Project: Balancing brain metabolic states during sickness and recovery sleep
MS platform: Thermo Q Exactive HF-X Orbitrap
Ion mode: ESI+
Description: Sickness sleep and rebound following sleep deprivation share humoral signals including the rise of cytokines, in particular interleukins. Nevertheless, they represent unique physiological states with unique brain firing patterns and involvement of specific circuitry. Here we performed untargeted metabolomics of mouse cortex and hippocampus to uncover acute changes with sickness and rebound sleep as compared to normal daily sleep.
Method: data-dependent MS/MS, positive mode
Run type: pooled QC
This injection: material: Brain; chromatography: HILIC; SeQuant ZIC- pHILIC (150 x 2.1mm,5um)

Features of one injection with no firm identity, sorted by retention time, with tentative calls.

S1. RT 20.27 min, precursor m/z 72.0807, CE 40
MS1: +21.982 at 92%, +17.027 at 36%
53.0387|2; 55.0544|43 C4H7+ (loss of NH3); 57.0574|13; 72.0807|100 C4H10N+ precursor
Interpretation: Composition C4H10N+; not identified further. (p = 1.00)

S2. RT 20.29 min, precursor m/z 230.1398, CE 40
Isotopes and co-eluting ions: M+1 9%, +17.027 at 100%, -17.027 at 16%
58.0653|5 C3H8N+ (loss of C9H8N4); 65.0477|2; 74.9823|2; 107.0597|3 C6H7N2+ (loss of C6H9N3); 146.0101|2; 148.0867|32 C8H10N3+ (loss of C4H6N2); 179.8708|2; 207.0637|4; 208.0169|3; 230.1397|100 C12H16N5+ precursor
Interpretation: Best ion formula, uncertain: C12H16N5+. A better scan would help confirm this. (p = 0.78)

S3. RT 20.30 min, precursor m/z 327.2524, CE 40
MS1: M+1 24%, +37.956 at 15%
57.0700|98 C4H9+; 67.0542|8 C5H7+; 98.9841|100; 109.1010|13 C8H13+; 127.1116|47 C8H15O+; 152.0612|4; 174.9922|14; 226.2161|7; 230.9089|5; 327.2521|57 C19H35O4+ precursor
Interpretation: Composition C19H35O4+; not identified further. May be an in-source fragment. (p = 0.98)

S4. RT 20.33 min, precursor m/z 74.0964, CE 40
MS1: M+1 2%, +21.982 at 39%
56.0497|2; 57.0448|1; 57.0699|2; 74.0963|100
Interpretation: Composition C4H12N+; not identified further. May be an in-source fragment.

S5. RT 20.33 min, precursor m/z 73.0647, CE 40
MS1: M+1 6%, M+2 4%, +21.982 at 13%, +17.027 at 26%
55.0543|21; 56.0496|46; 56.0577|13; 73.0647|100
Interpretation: Composition C4H9O+; not identified further. A better scan would help confirm this.

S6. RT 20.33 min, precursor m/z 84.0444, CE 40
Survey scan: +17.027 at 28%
53.3856|3; 56.0497|18 C3H6N+ (loss of CO); 66.6037|4; 84.0443|100 C4H6NO+ precursor
Interpretation: Composition C4H6NO+; not identified further. May be an in-source fragment. (p = 0.97)

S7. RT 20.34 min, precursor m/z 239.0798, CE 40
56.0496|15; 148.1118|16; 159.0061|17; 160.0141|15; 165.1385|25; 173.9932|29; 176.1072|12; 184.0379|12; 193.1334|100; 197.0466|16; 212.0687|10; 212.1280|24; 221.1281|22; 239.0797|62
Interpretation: Small ions: 56.0496 C3H6N+. The spectrum may be mixed.

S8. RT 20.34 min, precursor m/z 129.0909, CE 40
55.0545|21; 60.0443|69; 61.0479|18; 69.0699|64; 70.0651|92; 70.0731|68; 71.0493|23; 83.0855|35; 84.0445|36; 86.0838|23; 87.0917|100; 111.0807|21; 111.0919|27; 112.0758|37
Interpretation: Neutral losses: CH2O2 to 83.0855, C2H4O2 to 69.0699. Small ions: 111.0807 C7H11O+, 87.0917 C4H11N2+, 84.0445 C4H6NO+, 83.0855 C6H11+, 71.0493 C4H7O+, 70.0651 C4H8N+, 69.0699 C5H9+, 60.0443 C2H6NO+, 55.0545 C4H7+. The spectrum may be mixed.

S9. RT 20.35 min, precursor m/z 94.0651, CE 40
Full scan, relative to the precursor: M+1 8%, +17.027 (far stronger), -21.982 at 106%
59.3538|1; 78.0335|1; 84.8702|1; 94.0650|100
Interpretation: Composition C6H8N+; not identified further. May be an in-source fragment.

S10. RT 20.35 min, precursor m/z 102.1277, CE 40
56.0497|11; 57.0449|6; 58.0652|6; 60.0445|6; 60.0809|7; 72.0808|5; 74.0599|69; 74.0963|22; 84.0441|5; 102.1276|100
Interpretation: Composition C6H16N+; not identified further. May be an in-source fragment. The spectrum may be mixed.

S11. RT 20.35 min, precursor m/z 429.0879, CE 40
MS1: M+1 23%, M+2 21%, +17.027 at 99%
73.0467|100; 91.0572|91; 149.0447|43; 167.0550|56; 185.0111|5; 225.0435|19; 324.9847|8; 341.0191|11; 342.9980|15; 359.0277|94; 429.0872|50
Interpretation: Reads as siloxane background ion. (p = 0.95)

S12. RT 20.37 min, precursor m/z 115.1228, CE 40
55.0544|21 C4H7+ (loss of C2H8N2); 57.0336|9; 69.0698|59 C5H9+ (loss of CH6N2); 70.0652|10 C4H8N+ (loss of C2H7N); 70.0731|15; 72.0807|100 C4H10N+ (loss of C2H5N); 73.0648|12; 73.0839|7; 80.0576|29; 87.0746|10; 97.0649|29; 97.0839|14; 98.0963|11 C6H12N+ (loss of NH3); 115.1230|16 C6H15N2+ precursor
Interpretation: C6H15N2+; most likely C6H14N2 as [M+H]+. No structure assigned. (p = 0.71) The spectrum may be mixed.

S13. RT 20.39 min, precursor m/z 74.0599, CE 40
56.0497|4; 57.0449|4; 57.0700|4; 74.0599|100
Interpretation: C3H8NO+; most likely C3H7NO as [M+H]+. No structure assigned. The spectrum may be mixed.

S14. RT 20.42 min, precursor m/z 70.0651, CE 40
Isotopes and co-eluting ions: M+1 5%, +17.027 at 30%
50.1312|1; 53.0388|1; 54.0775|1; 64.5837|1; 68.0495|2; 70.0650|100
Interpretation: Composition C4H8N+; not identified further.

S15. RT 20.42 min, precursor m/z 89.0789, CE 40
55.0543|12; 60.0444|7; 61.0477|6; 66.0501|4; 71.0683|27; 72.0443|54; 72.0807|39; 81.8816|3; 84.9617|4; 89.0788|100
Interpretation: Composition C4H10NO+; not identified further. The selected precursor is its M+1 isotope peak. The spectrum may be mixed.

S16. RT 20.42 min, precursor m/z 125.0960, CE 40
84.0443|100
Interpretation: Best ion formula, uncertain: C8H13O+. The spectrum may be mixed.

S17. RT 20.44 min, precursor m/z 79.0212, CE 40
61.0107|15 C2H5S+ (loss of H2O); 62.0185|3; 62.9900|3 CH3OS+ (loss of CH4); 63.9978|48; 79.0211|100 C2H7OS+ precursor
Interpretation: Tentatively Dimethyl sulfoxide, C[S+](C)[O-] (C2H6OS, [M+H]+). (p = 0.65).
Possible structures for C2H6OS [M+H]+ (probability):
- Dimethyl sulfoxide, C[S+](C)[O-] (0.65)
- none of these (0.35)

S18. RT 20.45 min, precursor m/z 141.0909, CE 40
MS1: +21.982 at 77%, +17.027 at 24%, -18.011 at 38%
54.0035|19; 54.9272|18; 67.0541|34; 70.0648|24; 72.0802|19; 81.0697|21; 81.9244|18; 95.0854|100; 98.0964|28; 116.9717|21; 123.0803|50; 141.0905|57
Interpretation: Neutral losses: H2O to 123.0803, CH2O2 to 95.0854, C2H4O2 to 81.0697. Small ions: 123.0803 C8H11O+, 95.0854 C7H11+, 81.0697 C6H9+, 72.0802 C4H10N+, 70.0648 C4H8N+, 67.0541 C5H7+.

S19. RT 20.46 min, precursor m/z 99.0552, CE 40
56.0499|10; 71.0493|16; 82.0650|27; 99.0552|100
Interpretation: C4H7N2O+; most likely C4H6N2O as [M+H]+. No structure assigned. The spectrum may be mixed.

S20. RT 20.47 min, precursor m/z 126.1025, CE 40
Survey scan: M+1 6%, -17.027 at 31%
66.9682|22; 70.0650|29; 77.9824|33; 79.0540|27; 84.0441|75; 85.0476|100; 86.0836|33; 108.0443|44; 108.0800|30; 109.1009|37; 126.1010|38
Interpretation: Best ion formula, uncertain: C6H12N3+. This spectrum alone may not be enough to confirm it.

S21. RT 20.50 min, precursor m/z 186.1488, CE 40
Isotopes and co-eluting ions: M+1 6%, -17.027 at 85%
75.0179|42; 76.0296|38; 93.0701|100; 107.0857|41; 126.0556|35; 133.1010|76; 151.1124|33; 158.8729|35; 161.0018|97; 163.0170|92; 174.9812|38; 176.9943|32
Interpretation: Composition C10H20NO2+; not identified further.

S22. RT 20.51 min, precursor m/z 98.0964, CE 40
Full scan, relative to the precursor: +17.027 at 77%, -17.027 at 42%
53.0390|5 C4H5+ (loss of C2H7N); 55.0545|6 C4H7+ (loss of C2H5N); 56.0496|5 C3H6N+ (loss of C3H6); 67.9156|4; 70.0653|4 C4H8N+ (loss of C2H4); 79.0543|13; 81.0447|23; 81.0699|21 C6H9+ (loss of NH3); 98.0963|100 C6H12N+ precursor
Interpretation: C6H12N+; most likely C6H11N as [M+H]+. No structure assigned. (p = 0.86)

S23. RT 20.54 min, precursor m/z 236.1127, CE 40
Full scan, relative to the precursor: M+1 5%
61.0326|11; 71.0580|11; 103.9013|11; 159.0652|100 C7H11O4+ (loss of C2H7NO2); 219.1128|14
Interpretation: [M+NH4]+ of C9H14O6; a weak lead is triacetin, CC(=O)OCC(COC(C)=O)OC(C)=O or something close to it. (p = 0.62).
Possible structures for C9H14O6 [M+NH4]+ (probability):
- triacetin, CC(=O)OCC(COC(C)=O)OC(C)=O (0.48)
- none of these (0.52)

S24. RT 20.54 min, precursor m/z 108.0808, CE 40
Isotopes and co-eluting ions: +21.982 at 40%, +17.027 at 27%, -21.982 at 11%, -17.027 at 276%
80.0492|7 C5H6N+ (loss of C2H4); 93.0571|12 C6H7N+•; 96.0444|3; 108.0807|100 C7H10N+ precursor
Interpretation: C7H10N+; most likely C7H9N as [M+H]+. No structure assigned. (p = 0.87).
Possible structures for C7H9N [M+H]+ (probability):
- 3-ethylpyridine, CCc1cccnc1 (0.22)
- 2-ethylpyridine, CCc1ccccn1 (0.10)
- 4-Methylaniline, Cc1ccc(N)cc1 (0.05)
- 4-ethylpyridine, CCc1ccncc1 (0.04)
- o-Toluidine, Cc1ccccc1N (0.03)
- none of these (0.56)

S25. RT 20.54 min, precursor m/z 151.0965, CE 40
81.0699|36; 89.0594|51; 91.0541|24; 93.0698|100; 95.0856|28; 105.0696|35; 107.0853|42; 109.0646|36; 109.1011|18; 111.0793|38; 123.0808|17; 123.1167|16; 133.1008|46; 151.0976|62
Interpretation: C6H15O4+; most likely C6H14O4 as [M+H]+. No structure assigned. Some main peaks are unassigned, so the spectrum may be mixed. The spectrum may be mixed.

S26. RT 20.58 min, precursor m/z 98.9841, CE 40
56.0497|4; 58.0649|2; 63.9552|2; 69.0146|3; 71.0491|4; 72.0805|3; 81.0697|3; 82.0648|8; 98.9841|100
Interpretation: Best ion formula, uncertain: C2H4KO2+. May be an in-source fragment. The spectrum may be mixed.

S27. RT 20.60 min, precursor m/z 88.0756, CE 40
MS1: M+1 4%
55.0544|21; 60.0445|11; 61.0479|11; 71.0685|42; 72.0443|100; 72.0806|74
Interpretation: Composition C4H10NO+; not identified further. May be an in-source fragment.

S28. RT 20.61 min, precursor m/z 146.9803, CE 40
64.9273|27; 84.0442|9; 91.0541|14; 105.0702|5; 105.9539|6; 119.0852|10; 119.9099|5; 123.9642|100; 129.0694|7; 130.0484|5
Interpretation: Reads as inorganic or metal-containing ion. A better scan would help confirm this. (p = 0.78)

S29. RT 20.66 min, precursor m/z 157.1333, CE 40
69.0698|22 C5H9+ (loss of C3H8N2O); 70.0650|24 C4H8N+ (loss of C4H9NO); 72.0809|15 C4H10N+ (loss of C4H7NO); 74.9275|15; 74.9373|34; 96.0808|23 C6H10N+ (loss of C2H7NO); 111.1169|17; 113.1071|100 C6H13N2+ (loss of C2H4O); 114.0912|60 C6H12NO+ (loss of C2H5N); 114.1107|20; 115.9539|17; 115.9640|65; 133.9641|12; 133.9746|22
Interpretation: C8H17N2O+; most likely C8H16N2O as [M+H]+. No structure assigned. (p = 0.75) The spectrum may be mixed.
